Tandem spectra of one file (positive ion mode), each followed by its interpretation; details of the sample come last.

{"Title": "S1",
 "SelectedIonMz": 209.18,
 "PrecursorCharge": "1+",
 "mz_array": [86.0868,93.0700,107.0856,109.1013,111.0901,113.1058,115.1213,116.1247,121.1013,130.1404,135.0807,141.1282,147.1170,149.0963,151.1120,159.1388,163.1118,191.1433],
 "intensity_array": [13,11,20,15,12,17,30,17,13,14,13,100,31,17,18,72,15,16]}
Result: Unknown. Elutes at 5.9 min.

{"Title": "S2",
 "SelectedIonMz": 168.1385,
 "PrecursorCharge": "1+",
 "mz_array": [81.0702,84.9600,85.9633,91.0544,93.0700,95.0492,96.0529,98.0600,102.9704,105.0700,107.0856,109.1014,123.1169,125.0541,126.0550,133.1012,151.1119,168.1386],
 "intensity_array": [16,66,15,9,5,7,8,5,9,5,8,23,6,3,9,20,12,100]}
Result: Low-mass fragments fit 151.1119 C10H15O+, 123.1169 C9H15+, 109.1014 C8H13+, 107.0856 C8H11+, 98.0600 C5H8NO+, 95.0492 C6H7O+, 93.0700 C7H9+, 81.0702 C6H9+. Elutes at 6.8 min.

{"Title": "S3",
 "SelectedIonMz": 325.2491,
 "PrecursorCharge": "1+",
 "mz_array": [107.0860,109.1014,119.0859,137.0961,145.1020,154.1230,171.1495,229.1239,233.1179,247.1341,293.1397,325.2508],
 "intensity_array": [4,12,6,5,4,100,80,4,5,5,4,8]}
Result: Low-mass fragments fit 171.1495 C9H19N2O+, 154.1230 C9H16NO+, 119.0859 C9H11+, 109.1014 C8H13+. Elutes at 7.7 min.

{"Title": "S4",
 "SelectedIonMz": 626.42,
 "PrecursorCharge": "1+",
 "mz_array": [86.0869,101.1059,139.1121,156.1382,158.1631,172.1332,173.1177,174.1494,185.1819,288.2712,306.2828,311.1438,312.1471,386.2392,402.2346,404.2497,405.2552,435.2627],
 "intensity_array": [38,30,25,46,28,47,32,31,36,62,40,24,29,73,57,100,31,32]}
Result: Low-mass fragments fit 174.1494 C9H20NO2+, 173.1177 C9H17O3+, 172.1332 C9H18NO2+, 156.1382 C9H18NO+, 139.1121 C9H15O+. Elutes at 7.5 min.

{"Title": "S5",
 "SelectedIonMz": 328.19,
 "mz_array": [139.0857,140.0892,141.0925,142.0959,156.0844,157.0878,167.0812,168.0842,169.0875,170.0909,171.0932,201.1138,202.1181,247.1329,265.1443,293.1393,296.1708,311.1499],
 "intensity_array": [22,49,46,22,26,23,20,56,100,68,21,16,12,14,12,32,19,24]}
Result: Unassigned. Elutes at 5.9 min.

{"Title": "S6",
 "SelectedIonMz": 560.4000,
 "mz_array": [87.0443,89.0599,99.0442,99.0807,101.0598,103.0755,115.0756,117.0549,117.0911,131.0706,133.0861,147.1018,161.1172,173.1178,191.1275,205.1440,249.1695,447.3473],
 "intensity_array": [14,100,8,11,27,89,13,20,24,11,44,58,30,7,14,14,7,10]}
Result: Low-mass fragments fit 173.1178 C9H17O3+, 161.1172 C8H17O3+, 147.1018 C7H15O3+, 133.0861 C6H13O3+, 131.0706 C6H11O3+, 117.0911 C6H13O2+, 117.0549 C5H9O3+, 115.0756 C6H11O2+, 103.0755 C5H11O2+, 101.0598 C5H9O2+, 99.0807 C6H11O+, 99.0442 C5H7O2+, 89.0599 C4H9O2+, 87.0443 C4H7O2+. Elutes at 6.6 min.

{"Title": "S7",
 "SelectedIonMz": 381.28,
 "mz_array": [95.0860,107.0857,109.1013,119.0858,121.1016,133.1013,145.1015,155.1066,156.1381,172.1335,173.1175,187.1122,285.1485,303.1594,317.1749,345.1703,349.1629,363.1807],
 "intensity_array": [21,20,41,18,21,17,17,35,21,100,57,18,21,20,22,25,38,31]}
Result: Low-mass fragments fit 173.1175 C9H17O3+, 172.1335 C9H18NO2+, 156.1381 C9H18NO+, 155.1066 C9H15O2+, 145.1015 C11H13+, 133.1013 C10H13+, 121.1016 C9H13+, 119.0858 C9H11+, 109.1013 C8H13+, 107.0857 C8H11+, 95.0860 C7H11+. Elutes at 7.3 min.

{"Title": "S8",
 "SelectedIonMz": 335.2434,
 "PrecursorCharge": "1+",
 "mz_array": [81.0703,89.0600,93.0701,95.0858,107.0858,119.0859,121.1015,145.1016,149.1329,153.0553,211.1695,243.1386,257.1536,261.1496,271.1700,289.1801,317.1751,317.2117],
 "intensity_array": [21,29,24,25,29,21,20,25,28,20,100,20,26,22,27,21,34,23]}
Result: Low-mass fragments fit 121.1015 C9H13+, 119.0859 C9H11+, 107.0858 C8H11+, 95.0858 C7H11+, 93.0701 C7H9+, 89.0600 C4H9O2+, 81.0703 C6H9+. Elutes at 7.9 min.

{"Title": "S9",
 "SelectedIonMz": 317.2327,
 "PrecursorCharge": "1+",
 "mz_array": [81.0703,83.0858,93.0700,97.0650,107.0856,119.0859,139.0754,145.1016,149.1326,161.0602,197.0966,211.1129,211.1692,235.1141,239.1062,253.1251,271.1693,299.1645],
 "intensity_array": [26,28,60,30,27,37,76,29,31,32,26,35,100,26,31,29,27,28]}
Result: Low-mass fragments fit 107.0856 C8H11+, 97.0650 C6H9O+, 93.0700 C7H9+, 83.0858 C6H11+, 81.0703 C6H9+. Elutes at 7.9 min.

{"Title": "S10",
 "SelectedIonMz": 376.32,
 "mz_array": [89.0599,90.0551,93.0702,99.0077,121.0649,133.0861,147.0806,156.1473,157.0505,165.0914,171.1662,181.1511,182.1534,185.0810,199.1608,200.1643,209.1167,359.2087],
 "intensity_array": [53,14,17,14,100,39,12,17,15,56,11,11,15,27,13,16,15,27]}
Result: Low-mass fragments fit 165.0914 C10H13O2+, 133.0861 C6H13O3+, 121.0649 C8H9O+, 99.0077 C4H3O3+, 93.0702 C7H9+, 90.0551 C3H8NO2+, 89.0599 C4H9O2+. Elutes at 6.6 min.

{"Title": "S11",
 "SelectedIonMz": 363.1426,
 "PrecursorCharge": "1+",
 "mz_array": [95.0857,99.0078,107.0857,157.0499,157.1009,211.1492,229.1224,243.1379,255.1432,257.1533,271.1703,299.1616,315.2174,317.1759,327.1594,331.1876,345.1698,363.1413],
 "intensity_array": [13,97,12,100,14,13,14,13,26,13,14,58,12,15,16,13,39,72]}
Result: Low-mass fragments fit 157.1009 C12H13+, 157.0499 C7H9O4+, 107.0857 C8H11+, 99.0078 C4H3O3+, 95.0857 C7H11+. Elutes at 6.9 min.

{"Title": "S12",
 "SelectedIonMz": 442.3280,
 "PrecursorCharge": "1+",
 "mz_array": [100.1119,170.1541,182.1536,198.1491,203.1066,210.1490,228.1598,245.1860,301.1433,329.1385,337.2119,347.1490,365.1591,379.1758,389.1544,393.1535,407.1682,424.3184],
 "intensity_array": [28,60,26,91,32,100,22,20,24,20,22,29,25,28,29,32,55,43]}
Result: Low-mass fragments fit 170.1541 C10H20NO+, 100.1119 C6H14N+. Elutes at 6.4 min.

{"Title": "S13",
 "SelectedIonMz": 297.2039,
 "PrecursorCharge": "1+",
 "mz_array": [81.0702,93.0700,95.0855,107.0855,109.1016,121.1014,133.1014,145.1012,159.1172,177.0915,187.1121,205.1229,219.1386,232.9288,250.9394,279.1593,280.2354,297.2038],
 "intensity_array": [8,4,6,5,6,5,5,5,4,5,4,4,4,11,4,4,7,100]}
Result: Low-mass fragments fit 95.0855 C7H11+, 93.0700 C7H9+, 81.0702 C6H9+. Elutes at 8.1 min.

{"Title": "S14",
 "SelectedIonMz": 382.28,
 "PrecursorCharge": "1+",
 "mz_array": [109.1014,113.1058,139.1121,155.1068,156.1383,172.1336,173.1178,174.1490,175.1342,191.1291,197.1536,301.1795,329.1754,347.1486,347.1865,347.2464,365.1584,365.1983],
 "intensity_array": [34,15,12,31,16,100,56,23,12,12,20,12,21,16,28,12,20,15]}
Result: Low-mass fragments fit 174.1490 C9H20NO2+, 173.1178 C9H17O3+, 172.1336 C9H18NO2+, 156.1383 C9H18NO+, 155.1068 C9H15O2+, 139.1121 C9H15O+, 109.1014 C8H13+. Elutes at 7.3 min.

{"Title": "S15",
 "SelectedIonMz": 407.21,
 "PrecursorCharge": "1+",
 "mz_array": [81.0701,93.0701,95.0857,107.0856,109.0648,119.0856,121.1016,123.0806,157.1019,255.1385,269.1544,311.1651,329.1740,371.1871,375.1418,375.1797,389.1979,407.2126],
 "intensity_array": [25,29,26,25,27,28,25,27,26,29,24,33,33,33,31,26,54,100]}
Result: Low-mass fragments fit 123.0806 C8H11O+, 121.1016 C9H13+, 119.0856 C9H11+, 109.0648 C7H9O+, 107.0856 C8H11+, 95.0857 C7H11+, 93.0701 C7H9+, 81.0701 C6H9+. Elutes at 7.4 min.

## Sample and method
Source given for the study: environmental samples
MS platform: Q Exactive
Preparation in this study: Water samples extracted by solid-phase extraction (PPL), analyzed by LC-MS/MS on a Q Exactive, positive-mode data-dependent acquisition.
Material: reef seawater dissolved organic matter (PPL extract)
Setting: coral reef, Moorea
Extract: solid-phase extraction (PPL)
Project: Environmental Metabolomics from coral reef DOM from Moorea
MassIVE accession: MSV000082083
